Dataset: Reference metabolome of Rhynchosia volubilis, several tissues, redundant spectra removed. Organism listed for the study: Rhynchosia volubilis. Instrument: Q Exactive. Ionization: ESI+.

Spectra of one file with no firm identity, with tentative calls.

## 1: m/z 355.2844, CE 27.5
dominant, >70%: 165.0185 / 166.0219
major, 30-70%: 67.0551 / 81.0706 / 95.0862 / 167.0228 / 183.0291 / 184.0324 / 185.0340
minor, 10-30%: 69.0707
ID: Composition C21H39O4+; not identified further.

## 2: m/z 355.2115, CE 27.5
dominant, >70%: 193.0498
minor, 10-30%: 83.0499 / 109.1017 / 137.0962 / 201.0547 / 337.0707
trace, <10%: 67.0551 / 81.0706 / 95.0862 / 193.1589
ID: Likely formula C19H30O6 ([M+H]+, ion C19H31O6+).
Peaks:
67.0551 C5H7+
81.0706 C6H9+
83.0499 C5H7O+
95.0862 C7H11+
109.1017 C8H13+
137.0962 C9H13O+
193.0498 C10H9O4+ (loss of C9H22O2)
193.1589 C13H21O+ (loss of C6H10O5)

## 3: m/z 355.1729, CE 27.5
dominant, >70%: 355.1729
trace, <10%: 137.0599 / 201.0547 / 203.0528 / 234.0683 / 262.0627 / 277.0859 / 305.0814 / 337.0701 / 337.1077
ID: Low-mass fragments fit 137.0599 C8H9O2+. No confident formula. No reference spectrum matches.

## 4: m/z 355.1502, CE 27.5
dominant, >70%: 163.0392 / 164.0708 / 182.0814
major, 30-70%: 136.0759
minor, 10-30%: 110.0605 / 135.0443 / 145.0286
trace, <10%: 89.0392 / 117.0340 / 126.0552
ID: Low-mass fragments fit 136.0759 C8H10NO+, 126.0552 C6H8NO2+, 110.0605 C6H8NO+. Possible markers: 136.0759 (tyrosine immonium). Tentative formulas, best first: C16H23N2O7+ (score 0.48, explains 75%). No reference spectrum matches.

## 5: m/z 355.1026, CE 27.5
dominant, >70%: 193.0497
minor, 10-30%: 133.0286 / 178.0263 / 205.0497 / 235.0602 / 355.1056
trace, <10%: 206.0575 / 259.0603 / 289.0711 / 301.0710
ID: Tentatively Magnolioside, COc1cc2oc(=O)ccc2cc1OC1OC(CO)C(O)C(O)C1O or a related isomer (C16H18O9, [M+H]+).
Peaks:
133.0286 C8H5O2+
178.0263 C9H6O4+•
193.0497 C10H9O4+ (loss of C6H10O5)
205.0497 C11H9O4+ (loss of C5H10O5)
235.0602 C12H11O5+ (loss of C4H8O4)
259.0603 C14H11O5+ (loss of C2H8O4)
289.0711 C15H13O6+ (loss of CH6O3)
301.0710 C16H13O6+ (loss of 3 H2O)
355.1056 precursor

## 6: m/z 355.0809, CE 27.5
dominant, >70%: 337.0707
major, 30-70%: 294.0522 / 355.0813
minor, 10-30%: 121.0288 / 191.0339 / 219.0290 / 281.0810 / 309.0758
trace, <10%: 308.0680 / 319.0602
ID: Likely formula C19H14O7 ([M+H]+, ion C19H15O7+).
Peaks:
121.0288 C7H5O2+
191.0339 C10H7O4+ (loss of C9H8O3)
219.0290 C11H7O5+ (loss of C8H8O2)
281.0810 C17H13O4+ (loss of C2H2O3)
294.0522 C17H10O5+•
309.0758 C18H13O5+ (loss of CH2O2)
319.0602 C19H11O5+ (loss of 2 H2O)
337.0707 C19H13O6+ (loss of H2O)
355.0813 precursor

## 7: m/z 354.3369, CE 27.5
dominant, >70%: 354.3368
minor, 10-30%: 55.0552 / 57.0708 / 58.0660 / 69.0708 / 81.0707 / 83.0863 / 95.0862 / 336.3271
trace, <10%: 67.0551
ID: Likely formula C22H43NO2 ([M+H]+, ion C22H44NO2+).
Peaks:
55.0552 C4H7+
57.0708 C4H9+
58.0660 C3H8N+
67.0551 C5H7+
69.0708 C5H9+
81.0707 C6H9+
83.0863 C6H11+
95.0862 C7H11+
336.3271 C22H42NO+ (loss of H2O)
354.3368 precursor

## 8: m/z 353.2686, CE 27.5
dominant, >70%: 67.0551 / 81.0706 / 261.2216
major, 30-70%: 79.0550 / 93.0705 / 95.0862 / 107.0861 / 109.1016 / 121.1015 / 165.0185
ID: Tentatively the lipid MG 18:3 (C21H36O4, [M+H]+).
Peaks:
67.0551 C5H7+
79.0550 C6H7+
81.0706 C6H9+
93.0705 C7H9+
95.0862 C7H11+
107.0861 C8H11+
109.1016 C8H13+
121.1015 C9H13+
261.2216 C18H29O+ (loss of C3H8O3)

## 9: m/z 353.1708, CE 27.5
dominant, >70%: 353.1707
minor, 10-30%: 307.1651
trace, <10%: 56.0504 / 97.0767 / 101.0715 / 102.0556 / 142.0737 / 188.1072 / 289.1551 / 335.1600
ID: Likely formula C17H24N2O6 ([M+H]+, ion C17H25N2O6+). Class: Carboxylic acids and derivatives.
Peaks:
56.0504 C3H6N+
97.0767 C5H9N2+
101.0715 C4H9N2O+
102.0556 C4H8NO2+
188.1072 C12H14NO+ (loss of C5H11NO5)
289.1551 C16H21N2O3+ (loss of CH2O2 + H2O)
307.1651 C16H23N2O4+ (loss of CH2O2)
335.1600 C17H23N2O5+ (loss of H2O)
353.1707 precursor

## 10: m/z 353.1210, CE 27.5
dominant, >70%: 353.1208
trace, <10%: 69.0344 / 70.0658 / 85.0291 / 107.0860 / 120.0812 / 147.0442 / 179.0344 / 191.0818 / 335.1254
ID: Low-mass fragments fit 120.0812 C8H10N+, 107.0860 C8H11+. Possible markers: 120.0812 (phenylalanine immonium). No confident formula. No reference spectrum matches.

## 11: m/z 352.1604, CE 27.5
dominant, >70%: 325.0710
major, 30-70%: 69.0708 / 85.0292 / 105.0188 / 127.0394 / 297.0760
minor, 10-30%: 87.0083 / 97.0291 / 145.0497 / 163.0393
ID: Low-mass fragments fit 145.0497 C6H9O4+, 127.0394 C6H7O3+, 105.0188 C3H5O4+. No confident formula. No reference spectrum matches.

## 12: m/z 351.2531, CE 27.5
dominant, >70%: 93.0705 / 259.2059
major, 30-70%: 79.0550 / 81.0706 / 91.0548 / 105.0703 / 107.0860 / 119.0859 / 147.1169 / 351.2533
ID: Likely formula C21H34O4 ([M+H]+, ion C21H35O4+).
Peaks:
79.0550 C6H7+
81.0706 C6H9+
91.0548 C7H7+
93.0705 C7H9+
105.0703 C8H9+
107.0860 C8H11+
119.0859 C9H11+
147.1169 C11H15+
259.2059 C18H27O+ (loss of C3H8O3)
351.2533 precursor

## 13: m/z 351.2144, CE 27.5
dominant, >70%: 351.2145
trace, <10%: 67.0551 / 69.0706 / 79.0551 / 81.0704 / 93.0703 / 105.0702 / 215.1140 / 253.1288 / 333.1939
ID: Ion formula probably C18H32NaO5+. The call may need more than this one scan.
Peaks:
67.0551 C5H7+
69.0706 C5H9+
79.0551 C6H7+
81.0704 C6H9+
93.0703 C7H9+
105.0702 C8H9+
351.2145 precursor

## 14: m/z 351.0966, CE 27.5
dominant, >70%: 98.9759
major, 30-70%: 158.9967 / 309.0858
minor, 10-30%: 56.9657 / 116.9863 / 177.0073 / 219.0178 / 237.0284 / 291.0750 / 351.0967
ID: Reads as calcium adduct ion (CaC12H23O9+).

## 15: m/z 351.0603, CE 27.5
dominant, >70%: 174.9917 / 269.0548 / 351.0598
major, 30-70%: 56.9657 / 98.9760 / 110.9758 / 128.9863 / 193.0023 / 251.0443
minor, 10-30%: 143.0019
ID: Likely metal adduct ion.

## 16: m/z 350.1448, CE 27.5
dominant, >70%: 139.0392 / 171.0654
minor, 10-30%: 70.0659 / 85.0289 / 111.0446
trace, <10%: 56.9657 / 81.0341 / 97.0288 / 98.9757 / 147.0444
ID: Tentatively COc1ccc(O)c(OC2OC(CO)C(O)C(O)C2O)c1OC or a related isomer (C14H20O9, [M+NH4]+). Class: Organooxygen compounds.
Peaks:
81.0341 C5H5O+
85.0289 C4H5O2+
97.0288 C5H5O2+
111.0446 C6H7O2+
139.0392 C7H7O3+
147.0444 C9H7O2+
171.0654 C8H11O4+ (loss of C6H13NO5)
Structure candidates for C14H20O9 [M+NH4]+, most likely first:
Koaburaside, COc1cc(OC2OC(CO)C(O)C(O)C2O)cc(OC)c1O (0.23)
Leonuriside A, COc1cc(O)cc(OC)c1OC1OC(CO)C(O)C(O)C1O (0.10)
COc1ccc(O)c(OC2OC(CO)C(O)C(O)C2O)c1OC (0.05)
not listed (0.62)

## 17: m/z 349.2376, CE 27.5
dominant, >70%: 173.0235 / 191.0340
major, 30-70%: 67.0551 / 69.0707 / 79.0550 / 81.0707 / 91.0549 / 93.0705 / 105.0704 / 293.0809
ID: Composition C21H33O4+; not identified further.
Peaks:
67.0551 C5H7+
69.0707 C5H9+
79.0550 C6H7+
81.0707 C6H9+
91.0549 C7H7+
93.0705 C7H9+
105.0704 C8H9+

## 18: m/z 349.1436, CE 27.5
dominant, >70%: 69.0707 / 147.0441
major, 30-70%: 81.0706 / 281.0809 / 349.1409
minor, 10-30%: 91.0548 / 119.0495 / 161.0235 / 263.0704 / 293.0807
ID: Likely formula C22H20O4 ([M+H]+, ion C22H21O4+).
Peaks:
69.0707 C5H9+
81.0706 C6H9+
91.0548 C7H7+
119.0495 C8H7O+
147.0441 C9H7O2+
161.0235 C9H5O3+ (loss of C13H16O)
263.0704 C17H11O3+ (loss of C5H10O)
281.0809 C17H13O4+ (loss of C5H8)
293.0807 C18H13O4+ (loss of C4H8)
349.1409 precursor
Structure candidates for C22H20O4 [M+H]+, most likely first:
CC(C)=CCc1c(O)ccc2c1OC1c3cc4ccoc4cc3OCC21 (0.06)
CC(C)=CCOc1ccc(C2CC(=O)c3cc4ccoc4cc3O2)cc1 (in silico) (0.04)
not listed (0.90)

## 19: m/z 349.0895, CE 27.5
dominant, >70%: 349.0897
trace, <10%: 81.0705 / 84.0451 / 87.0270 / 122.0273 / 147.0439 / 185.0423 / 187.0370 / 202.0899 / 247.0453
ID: Precursor loses C6H10O5 to 187.0370. No confident formula. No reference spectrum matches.

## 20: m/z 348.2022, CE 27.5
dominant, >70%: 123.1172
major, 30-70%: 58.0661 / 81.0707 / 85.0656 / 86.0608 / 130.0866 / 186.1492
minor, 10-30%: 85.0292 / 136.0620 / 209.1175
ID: Ion formula probably C16H30NO7+.
Peaks:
81.0707 C6H9+
85.0292 C4H5O2+
85.0656 C5H9O+
123.1172 C9H15+
186.1492 C10H20NO2+ (loss of C6H10O5)

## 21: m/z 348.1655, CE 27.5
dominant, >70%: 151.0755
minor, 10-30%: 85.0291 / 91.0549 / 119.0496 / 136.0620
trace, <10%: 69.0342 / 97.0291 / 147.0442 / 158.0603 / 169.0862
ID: Likely COc1cc(CCO)ccc1OC1OC(CO)C(O)C(O)C1O or a close isomer (C15H22O8, [M+NH4]+). Class: Organooxygen compounds.
Peaks:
69.0342 C4H5O+
85.0291 C4H5O2+
91.0549 C7H7+
97.0291 C5H5O2+
119.0496 C8H7O+
147.0442 C9H7O2+
151.0755 C9H11O2+ (loss of C6H15NO6)
158.0603 C10H8NO+ (loss of C5H18O7)
169.0862 C9H13O3+ (loss of C6H13NO5)

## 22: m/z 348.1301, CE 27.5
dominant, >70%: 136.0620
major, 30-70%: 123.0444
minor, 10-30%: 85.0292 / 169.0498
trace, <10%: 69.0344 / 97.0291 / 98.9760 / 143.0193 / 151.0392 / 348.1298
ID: Likely formula C14H18O9 ([M+NH4]+, ion C14H22NO9+). Some main peaks are unassigned, so the spectrum may be mixed.

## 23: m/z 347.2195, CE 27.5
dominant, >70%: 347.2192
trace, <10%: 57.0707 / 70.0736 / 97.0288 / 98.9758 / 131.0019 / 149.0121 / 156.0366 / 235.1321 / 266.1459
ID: Low-mass fragments fit 97.0288 C5H5O2+. No confident formula. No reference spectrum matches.

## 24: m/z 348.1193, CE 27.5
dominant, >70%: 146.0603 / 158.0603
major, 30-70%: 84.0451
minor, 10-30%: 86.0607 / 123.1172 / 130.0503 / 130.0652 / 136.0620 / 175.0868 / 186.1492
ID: Likely formula C16H17N3O6 ([M+H]+, ion C16H18N3O6+).
Peaks:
84.0451 C4H6NO+
86.0607 C4H8NO+
130.0503 C5H8NO3+
130.0652 C9H8N+
146.0603 C9H8NO+
158.0603 C10H8NO+ (loss of C6H10N2O5)
175.0868 C10H11N2O+ (loss of C6H7NO5)

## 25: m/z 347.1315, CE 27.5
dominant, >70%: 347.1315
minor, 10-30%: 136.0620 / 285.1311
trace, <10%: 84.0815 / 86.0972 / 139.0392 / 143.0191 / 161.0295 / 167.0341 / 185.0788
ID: Precursor loses C6H10O5 to 185.0788. Low-mass fragments fit 139.0392 C7H7O3+, 136.0620 C5H6N5+. Possible markers: 136.0620 (protonated adenine). No confident formula. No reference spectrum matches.

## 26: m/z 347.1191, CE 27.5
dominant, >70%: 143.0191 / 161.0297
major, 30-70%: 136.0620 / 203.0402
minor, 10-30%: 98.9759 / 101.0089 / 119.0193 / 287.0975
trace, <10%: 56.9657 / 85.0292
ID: Precursor loses C2H4O2 to 287.0975. Low-mass fragments fit 136.0620 C5H6N5+. Possible markers: 136.0620 (protonated adenine). No confident formula. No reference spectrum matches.

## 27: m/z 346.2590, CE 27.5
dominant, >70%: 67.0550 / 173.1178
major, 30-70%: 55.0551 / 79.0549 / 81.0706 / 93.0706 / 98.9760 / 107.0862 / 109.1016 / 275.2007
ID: Likely formula C18H32O5 ([M+NH4]+, ion C18H36NO5+).
Peaks:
55.0551 C4H7+
67.0550 C5H7+
79.0549 C6H7+
81.0706 C6H9+
93.0706 C7H9+
107.0862 C8H11+
109.1016 C8H13+
173.1178 C9H17O3+ (loss of C9H19NO2)
275.2007 C18H27O2+ (loss of H9NO3)

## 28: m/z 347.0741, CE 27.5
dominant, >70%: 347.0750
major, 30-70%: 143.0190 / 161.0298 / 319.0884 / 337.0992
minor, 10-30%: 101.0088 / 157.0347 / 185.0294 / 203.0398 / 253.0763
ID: No confident formula. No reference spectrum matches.

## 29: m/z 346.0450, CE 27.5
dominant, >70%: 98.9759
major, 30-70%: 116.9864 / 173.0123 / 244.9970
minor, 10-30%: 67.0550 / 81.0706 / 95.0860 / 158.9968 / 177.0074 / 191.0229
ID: Reads as calcium adduct ion (CaC11H16NO9+).

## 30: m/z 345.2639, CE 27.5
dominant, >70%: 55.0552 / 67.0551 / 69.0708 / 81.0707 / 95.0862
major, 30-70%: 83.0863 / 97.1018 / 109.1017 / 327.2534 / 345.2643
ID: Tentatively the lipid MG 16:1;O (C19H36O5, [M+H]+).
Peaks:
55.0552 C4H7+
67.0551 C5H7+
69.0708 C5H9+
81.0707 C6H9+
83.0863 C6H11+
95.0862 C7H11+
97.1018 C7H13+
109.1017 C8H13+
327.2534 C19H35O4+ (loss of H2O)
345.2643 precursor
